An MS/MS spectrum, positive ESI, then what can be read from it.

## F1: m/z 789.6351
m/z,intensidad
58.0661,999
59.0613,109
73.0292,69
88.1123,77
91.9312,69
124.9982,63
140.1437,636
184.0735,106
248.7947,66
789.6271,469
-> Low-mass fragments fit 140.1437 C9H18N+, 88.1123 C5H14N+, 73.0292 C3H5O2+, 59.0613 C2H7N2+, 58.0661 C3H8N+. No confident formula. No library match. RT 2.7 min.

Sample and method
Organism: Homo sapiens
MS platform: Q-Exactive
Preparation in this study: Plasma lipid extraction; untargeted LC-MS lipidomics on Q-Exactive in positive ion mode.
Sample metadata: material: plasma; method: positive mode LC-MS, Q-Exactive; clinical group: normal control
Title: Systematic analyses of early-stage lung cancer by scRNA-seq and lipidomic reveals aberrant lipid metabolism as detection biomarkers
